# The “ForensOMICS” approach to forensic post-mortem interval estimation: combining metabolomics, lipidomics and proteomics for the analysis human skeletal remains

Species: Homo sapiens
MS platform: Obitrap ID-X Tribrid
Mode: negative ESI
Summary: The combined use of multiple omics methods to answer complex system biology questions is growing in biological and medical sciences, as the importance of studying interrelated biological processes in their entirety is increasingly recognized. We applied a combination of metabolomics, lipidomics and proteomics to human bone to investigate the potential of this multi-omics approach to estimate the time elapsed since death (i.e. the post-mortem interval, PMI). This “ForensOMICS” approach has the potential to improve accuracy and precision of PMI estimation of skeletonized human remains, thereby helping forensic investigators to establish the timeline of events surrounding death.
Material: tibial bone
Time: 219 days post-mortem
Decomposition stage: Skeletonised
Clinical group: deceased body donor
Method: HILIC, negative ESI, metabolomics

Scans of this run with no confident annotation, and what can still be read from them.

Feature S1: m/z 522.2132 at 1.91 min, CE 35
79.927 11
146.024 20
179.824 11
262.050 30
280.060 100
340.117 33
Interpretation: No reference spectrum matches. Tentative formulas, best first: C29H32NO8-, score 0.50. If right, neutral C29H33NO8, [M-H]-.

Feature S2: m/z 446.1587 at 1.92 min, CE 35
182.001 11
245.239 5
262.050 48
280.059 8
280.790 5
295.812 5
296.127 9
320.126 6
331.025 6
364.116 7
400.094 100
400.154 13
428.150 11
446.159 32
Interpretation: Ion formula probably C26H24NO6-. (p = 0.55)

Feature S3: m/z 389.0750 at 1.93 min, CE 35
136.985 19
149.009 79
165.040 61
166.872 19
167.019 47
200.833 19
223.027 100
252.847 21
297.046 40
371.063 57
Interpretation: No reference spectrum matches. Tentative formulas, best first: C14H18N2O9P-, score 0.61; C15H18ClN2O8-, score 0.08. If right, neutral C14H19N2O9P, [M-H]-. Losses from the precursor: H2O to 371.063.

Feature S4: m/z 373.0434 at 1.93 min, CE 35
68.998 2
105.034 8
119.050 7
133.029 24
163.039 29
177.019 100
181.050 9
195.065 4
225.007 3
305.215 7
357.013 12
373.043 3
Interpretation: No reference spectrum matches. Formula: undetermined. The spectrum may be mixed.

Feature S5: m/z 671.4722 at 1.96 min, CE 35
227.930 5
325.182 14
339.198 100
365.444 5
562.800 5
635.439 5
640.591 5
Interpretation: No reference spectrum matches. Tentative formulas, best first: C44H63O5-, score 0.10. The spectrum may be mixed.

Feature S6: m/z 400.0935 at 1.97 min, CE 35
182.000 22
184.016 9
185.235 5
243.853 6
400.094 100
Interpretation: Ion C21H19ClNO5-, likely [M-H]- of C21H20ClNO5; structure open. A better scan would help confirm this. (p = 0.92)

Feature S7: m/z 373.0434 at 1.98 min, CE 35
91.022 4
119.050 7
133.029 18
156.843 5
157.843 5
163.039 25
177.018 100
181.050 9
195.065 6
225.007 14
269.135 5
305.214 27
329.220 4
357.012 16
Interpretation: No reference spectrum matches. Tentative formulas, best first: C16H13N4O3S2-, score 0.32. The spectrum may be mixed.

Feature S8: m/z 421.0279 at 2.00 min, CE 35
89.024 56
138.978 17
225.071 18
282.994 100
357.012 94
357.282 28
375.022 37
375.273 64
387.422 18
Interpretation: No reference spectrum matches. Formula: undetermined. Losses from the precursor: CH2O2 to 375.022, CH2O2 + H2O to 357.012. The spectrum may be mixed.

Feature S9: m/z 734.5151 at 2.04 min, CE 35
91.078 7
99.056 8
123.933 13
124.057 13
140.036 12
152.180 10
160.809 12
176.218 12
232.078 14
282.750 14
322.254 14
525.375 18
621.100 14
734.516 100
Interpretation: Composition C38H68N7O7-; not identified further. Another ion of the same compound would help confirm this.

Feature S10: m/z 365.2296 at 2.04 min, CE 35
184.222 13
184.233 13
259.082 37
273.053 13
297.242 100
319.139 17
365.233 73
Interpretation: Reads as metal adduct ion. (p = 0.54) The spectrum may be mixed.

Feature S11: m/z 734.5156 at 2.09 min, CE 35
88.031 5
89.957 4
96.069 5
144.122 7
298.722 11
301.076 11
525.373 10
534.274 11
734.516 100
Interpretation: Ion C38H68N7O7-, likely [M-H]- of C38H69N7O7; structure open. Likely class: Carboxylic acids and derivatives. Another ion of the same compound would help confirm this. (p = 0.88)

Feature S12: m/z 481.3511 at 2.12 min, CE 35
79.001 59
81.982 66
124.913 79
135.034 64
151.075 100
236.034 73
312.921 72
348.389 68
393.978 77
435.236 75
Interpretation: Composition C28H49O6-; not identified further. A better scan would help confirm this. Some main peaks are unassigned, so the spectrum may be mixed. The spectrum may be mixed.

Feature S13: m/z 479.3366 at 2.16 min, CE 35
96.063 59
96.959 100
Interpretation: Ion formula probably C28H47O6-. A better scan would help confirm this.

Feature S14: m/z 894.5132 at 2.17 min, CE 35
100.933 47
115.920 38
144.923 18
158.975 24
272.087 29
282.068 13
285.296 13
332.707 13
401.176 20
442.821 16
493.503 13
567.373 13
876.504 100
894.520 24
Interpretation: Ion formula probably C41H71F3N7O11-. Another ion of the same compound would help confirm this. (p = 0.80)

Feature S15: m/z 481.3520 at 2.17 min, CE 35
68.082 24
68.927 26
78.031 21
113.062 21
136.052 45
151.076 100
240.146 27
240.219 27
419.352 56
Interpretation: Composition C28H49O6-; not identified further. A better scan would help confirm this. (p = 0.93) The spectrum may be mixed.

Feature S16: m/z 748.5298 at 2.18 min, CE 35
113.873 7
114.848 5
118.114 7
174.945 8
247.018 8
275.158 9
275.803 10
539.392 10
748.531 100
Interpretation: Composition C39H70N7O7-; not identified further. Another ion of the same compound would help confirm this.

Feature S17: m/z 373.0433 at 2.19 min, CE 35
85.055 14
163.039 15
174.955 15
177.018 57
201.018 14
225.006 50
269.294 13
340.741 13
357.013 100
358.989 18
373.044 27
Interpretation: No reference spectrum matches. Formula: undetermined.

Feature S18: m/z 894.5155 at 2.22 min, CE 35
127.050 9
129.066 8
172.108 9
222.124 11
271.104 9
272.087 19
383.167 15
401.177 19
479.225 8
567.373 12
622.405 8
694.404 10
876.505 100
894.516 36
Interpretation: Ion formula probably C43H72N7O13-. (p = 0.69).
Chance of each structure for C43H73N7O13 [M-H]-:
- Verucopeptin, CCC(C)CC(C)CC(C)C=C(C)C1OC(O)(C(C)(O)C(=O)NC2C(=O)N3NCCCC3C(=O)N(O)CC(=O)N(C)CC(=O)NCC(=O)N(C)CC(=O)OC2C(C)C)CCC1OC (27%)
- not listed (73%)

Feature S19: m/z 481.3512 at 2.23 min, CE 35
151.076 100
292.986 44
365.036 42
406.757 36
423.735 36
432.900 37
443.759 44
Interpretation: Composition C28H49O6-; not identified further. A better scan would help confirm this. Some main peaks are unassigned, so the spectrum may be mixed. The spectrum may be mixed.

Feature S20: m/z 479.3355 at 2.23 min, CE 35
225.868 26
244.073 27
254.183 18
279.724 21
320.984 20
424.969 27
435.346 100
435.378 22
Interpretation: Ion formula probably C28H47O6-. A better scan would help confirm this. The spectrum may be mixed.

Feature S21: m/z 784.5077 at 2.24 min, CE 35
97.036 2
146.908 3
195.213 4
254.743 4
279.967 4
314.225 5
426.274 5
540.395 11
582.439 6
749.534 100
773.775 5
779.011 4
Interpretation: Ion C39H71ClN7O7-, likely [M+Cl]- of C39H71N7O7; structure open. A better scan would help confirm this. (p = 0.84)

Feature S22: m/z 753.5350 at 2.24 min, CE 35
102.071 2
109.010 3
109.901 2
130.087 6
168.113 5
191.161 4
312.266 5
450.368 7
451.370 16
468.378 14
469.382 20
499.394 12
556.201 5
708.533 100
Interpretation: Ion C40H73N4O9-, likely [M+HCOO]- of C39H72N4O7; structure open. A better scan would help confirm this. (p = 0.74)

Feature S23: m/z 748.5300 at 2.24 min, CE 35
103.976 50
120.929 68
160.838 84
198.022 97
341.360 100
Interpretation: Composition C39H70N7O7-; not identified further. Another ion of the same compound would help confirm this. Some main peaks are unassigned, so the spectrum may be mixed.

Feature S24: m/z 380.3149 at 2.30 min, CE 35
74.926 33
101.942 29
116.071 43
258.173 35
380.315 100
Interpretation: Composition C23H42NO3-; not identified further. A better scan would help confirm this. The spectrum may be mixed.

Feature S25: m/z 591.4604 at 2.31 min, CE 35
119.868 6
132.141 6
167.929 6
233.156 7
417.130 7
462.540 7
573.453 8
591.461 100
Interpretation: Composition C36H63O6-; not identified further. A better scan would help confirm this.

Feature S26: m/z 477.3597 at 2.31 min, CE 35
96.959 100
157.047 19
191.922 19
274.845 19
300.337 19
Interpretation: Ion formula probably C29H49O5-. Another ion of the same compound would help confirm this. Some main peaks are unassigned, so the spectrum may be mixed.

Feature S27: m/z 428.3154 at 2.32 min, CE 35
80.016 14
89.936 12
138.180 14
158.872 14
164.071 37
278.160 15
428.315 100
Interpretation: Ion formula probably C27H42NO3-.

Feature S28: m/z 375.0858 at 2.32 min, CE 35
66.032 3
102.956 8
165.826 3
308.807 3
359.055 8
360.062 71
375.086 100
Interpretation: Ion C22H15O6-, likely [M-H]- of C22H16O6; structure open. (p = 0.84)

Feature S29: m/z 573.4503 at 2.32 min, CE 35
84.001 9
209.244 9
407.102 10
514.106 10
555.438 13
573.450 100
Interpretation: Ion formula probably C36H61O5-. Another ion of the same compound would help confirm this.
